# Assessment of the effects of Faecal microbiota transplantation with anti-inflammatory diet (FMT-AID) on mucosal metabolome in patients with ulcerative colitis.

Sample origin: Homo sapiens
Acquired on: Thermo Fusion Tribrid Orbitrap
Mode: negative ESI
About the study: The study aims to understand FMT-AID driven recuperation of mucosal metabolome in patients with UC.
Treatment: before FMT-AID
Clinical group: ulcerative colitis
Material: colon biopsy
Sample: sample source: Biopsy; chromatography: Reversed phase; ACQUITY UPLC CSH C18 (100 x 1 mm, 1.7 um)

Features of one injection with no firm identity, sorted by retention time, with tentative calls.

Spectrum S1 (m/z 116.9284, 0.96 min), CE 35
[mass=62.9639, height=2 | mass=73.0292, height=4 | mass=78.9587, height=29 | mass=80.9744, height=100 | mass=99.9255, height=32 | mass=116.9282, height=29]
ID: Reads as inorganic or metal-containing ion. Estimated probability 0.80.

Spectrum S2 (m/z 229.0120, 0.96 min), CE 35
[mass=71.0136, height=4 | mass=78.9588, height=100 (O3P-) | mass=96.9693, height=92 (H2O4P-) | mass=138.9799, height=8 (C2H4O5P- loss of C3H6O3) | mass=211.0012, height=1 | mass=229.0121, height=2 (C5H10O8P- precursor)]
ID: [M-H]- of C5H11O8P; best candidate, uncertain: Ribose-5-phosphate, O=CC(O)C(O)C(O)COP(=O)(O)O. Estimated probability 0.59.
Chance of each structure for C5H11O8P [M-H]-: Ribose-5-phosphate, O=CC(O)C(O)C(O)COP(=O)(O)O (0.59); Ribose 5-phosphate, O=P(O)(O)OCC1OC(O)C(O)C1O (0.08); something else (0.33)

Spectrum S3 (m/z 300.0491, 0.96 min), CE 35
[mass=78.9588, height=100 (O3P-) | mass=96.9693, height=71 (H2O4P-) | mass=138.9704, height=3 | mass=138.9798, height=4 | mass=198.9915, height=2 | mass=199.0012, height=5 (C4H8O7P-) | mass=300.0508, height=8 (C8H15NO9P- precursor)]
ID: [M-H]- of C8H16NO9P; best candidate, uncertain: N-Acetyl-D-Glucosamine 6-Phosphate, CC(=O)NC1C(O)OC(COP(=O)(O)O)C(O)C1O. Class: Organooxygen compounds. Estimated probability 0.61.
Chance of each structure for C8H16NO9P [M-H]-: N-Acetyl-D-Glucosamine 6-Phosphate, CC(=O)NC1C(O)OC(COP(=O)(O)O)C(O)C1O (0.61); CC(=O)NC(C=O)C(O)C(O)C(O)COP(=O)(O)O (0.07); something else (0.32)

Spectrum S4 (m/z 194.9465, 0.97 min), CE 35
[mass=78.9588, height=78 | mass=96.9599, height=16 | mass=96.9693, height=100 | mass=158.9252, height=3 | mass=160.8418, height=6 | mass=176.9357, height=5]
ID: Reads as inorganic or metal-containing ion. Estimated probability 0.80.

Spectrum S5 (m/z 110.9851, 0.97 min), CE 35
[mass=78.9588, height=100 (O3P- metaphosphate) | mass=110.9850, height=2 (CH4O4P- precursor)]
ID: Likely Methyl dihydrogen phosphate, COP(=O)(O)O (CH5O4P, [M-H]-). A better scan would help confirm this. Estimated probability 0.77.
Chance of each structure for CH5O4P [M-H]-: Methyl dihydrogen phosphate, COP(=O)(O)O (0.77); something else (0.23)

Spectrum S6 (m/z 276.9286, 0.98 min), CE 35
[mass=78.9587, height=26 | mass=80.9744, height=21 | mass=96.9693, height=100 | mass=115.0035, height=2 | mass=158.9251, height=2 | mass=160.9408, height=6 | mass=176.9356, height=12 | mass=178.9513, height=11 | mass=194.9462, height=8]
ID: Reads as inorganic or metal-containing ion. Estimated probability 0.80.

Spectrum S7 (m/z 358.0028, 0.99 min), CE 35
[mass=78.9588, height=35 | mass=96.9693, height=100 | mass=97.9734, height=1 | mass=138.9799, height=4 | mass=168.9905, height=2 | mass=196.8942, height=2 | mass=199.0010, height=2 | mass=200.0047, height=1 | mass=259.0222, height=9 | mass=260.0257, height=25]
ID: Composition C6H15O13P2-; not identified further. What was isolated is the M+1 isotope of that ion. Estimated probability 0.97.

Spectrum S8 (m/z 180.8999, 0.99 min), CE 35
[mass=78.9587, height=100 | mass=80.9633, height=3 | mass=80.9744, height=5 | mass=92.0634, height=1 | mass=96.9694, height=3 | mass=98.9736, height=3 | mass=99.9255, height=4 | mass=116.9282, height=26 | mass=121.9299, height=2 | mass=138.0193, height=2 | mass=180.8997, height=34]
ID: Reads as inorganic or metal-containing ion. Estimated probability 0.80.

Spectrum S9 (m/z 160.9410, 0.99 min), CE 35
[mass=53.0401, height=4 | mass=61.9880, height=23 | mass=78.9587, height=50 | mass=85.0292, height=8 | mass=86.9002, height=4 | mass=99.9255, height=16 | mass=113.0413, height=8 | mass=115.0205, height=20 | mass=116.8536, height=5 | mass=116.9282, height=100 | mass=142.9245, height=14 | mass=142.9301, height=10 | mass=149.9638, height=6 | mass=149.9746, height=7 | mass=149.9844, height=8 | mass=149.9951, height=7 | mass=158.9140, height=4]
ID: Reads as inorganic or metal-containing ion. Estimated probability 0.80.

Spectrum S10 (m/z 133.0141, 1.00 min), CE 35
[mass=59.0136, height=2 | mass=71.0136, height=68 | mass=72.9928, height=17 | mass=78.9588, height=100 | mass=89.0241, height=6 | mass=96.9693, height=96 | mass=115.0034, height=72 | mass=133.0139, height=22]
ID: Composition C4H5O5-; not identified further. Much of the strong signal is not assigned to this ion.

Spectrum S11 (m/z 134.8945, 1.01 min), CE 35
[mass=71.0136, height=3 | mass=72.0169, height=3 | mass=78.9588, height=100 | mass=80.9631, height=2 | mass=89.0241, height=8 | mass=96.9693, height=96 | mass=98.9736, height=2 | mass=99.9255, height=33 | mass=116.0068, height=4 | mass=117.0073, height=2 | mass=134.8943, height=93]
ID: Reads as inorganic or metal-containing ion. Estimated probability 0.80.

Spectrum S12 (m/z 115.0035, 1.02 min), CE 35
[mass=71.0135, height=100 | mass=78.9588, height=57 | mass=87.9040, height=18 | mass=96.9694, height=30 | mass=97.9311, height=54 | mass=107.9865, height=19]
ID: Tentative composition C4H3O4-. Possibly formed in the source. Much of the strong signal is not assigned to this ion.

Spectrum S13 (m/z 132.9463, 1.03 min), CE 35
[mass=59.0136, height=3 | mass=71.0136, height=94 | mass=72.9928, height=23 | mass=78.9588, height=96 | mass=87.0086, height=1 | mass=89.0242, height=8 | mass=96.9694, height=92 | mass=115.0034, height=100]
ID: Reads as inorganic or metal-containing ion. Estimated probability 0.80. The spectrum may be mixed.

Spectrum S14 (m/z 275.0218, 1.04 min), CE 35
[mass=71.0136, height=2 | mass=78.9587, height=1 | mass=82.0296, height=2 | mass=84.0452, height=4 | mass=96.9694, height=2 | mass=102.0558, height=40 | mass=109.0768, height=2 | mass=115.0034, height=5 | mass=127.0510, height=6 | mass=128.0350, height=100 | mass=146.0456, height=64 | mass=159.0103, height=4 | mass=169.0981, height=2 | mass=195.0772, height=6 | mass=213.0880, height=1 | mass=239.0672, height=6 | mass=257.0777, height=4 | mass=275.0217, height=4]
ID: No confident match or formula. The spectrum may be mixed.

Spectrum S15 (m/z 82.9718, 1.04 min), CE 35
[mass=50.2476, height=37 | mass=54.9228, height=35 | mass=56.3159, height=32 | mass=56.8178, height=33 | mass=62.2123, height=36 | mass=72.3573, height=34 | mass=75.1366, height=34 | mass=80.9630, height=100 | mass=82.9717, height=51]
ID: Reads as inorganic or metal-containing ion. A better scan would help confirm this. Estimated probability 0.78.

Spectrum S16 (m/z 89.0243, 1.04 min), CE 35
[mass=71.0135, height=3 (C3H3O2- loss of H2O) | mass=87.0084, height=2 | mass=89.0241, height=100 (C3H5O3- precursor)]
ID: [M-H]- of C3H6O3; best candidate, uncertain: Lactic acid, CC(O)C(=O)O. A better scan would help confirm this. Estimated probability 0.67.
Chance of each structure for C3H6O3 [M-H]-: Lactic acid, CC(O)C(=O)O (0.67); Dihydroxyacetone, O=C(CO)CO (0.07); something else (0.26)

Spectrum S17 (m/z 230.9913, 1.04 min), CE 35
[mass=71.0135, height=45 (C3H3O2-) | mass=72.9928, height=6 (C2HO3-) | mass=78.9588, height=5 (O3P-) | mass=89.0241, height=3 | mass=96.9598, height=3 | mass=96.9694, height=2 | mass=114.0241, height=2 | mass=115.0034, height=59 (C4H3O4-) | mass=115.0205, height=57 | mass=115.0874, height=1 | mass=133.0139, height=100 (C4H5O5- loss of H3PO4)]
ID: C4H8O9P-; most likely C4H9O9P as [M-H]-. No structure assigned. Estimated probability 0.84. The spectrum may be mixed.

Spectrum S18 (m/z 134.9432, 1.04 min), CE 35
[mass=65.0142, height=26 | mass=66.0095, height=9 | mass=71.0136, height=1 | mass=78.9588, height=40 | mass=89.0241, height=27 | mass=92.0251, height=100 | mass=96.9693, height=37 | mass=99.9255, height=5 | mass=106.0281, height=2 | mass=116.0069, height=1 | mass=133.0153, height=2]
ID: No confident match or formula. The spectrum may be mixed.

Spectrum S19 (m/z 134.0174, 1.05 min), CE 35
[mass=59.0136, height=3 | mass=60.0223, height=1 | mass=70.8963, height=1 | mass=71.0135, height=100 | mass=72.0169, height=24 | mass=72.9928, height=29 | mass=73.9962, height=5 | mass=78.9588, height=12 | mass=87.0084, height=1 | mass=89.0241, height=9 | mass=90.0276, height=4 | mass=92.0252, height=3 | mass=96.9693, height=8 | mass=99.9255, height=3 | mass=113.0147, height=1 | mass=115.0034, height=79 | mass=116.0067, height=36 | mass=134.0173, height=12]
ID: C4H5O5-; most likely C4H6O5 as [M-H]-. No structure assigned. What was isolated is the M+1 isotope of that ion. Estimated probability 0.80.

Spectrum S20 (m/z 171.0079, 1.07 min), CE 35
[mass=65.0142, height=5 (C3HN2-) | mass=66.0095, height=1 | mass=78.9588, height=8 | mass=80.9744, height=18 | mass=92.0251, height=52 (C4H2N3- loss of CH2ClNO) | mass=135.0309, height=100 (C5H3N4O- loss of HCl)]
ID: Composition C5H4ClN4O-; not identified further. Estimated probability 0.99.
Chance of each structure for C5H4N4O [M+Cl]-: Hypoxanthine, Oc1ncnc2nc[nH]c12 (0.30); 2-Hydroxypurine, O=c1ncc2[nH]cnc2[nH]1 (0.04); something else (0.66)

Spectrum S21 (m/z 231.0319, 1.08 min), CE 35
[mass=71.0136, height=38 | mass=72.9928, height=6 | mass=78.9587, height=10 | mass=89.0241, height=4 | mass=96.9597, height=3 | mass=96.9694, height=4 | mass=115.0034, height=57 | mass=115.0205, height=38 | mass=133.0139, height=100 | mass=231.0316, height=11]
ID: No annotation.

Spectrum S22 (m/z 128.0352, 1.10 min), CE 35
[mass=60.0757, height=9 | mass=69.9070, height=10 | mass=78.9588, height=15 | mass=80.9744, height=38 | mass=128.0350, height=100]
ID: Tentative composition C5H6NO3-. Possibly formed in the source.

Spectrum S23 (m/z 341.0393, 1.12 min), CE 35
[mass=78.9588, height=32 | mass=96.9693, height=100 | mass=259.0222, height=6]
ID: Reads as inorganic or metal-containing ion. Estimated probability 0.80.

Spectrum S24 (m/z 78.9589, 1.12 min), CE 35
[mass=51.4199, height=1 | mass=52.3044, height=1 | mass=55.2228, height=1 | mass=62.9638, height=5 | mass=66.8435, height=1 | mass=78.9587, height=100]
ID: Composition O3P-; not identified further. Possibly formed in the source.

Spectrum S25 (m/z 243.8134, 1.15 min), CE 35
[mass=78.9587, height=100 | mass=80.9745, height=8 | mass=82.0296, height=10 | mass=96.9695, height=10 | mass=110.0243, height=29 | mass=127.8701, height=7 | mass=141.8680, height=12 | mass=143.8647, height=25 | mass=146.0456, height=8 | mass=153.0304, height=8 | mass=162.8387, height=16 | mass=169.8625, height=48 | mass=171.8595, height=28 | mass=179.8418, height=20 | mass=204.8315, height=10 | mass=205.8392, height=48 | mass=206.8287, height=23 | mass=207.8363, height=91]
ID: Reads as inorganic or metal-containing ion. Estimated probability 0.80.
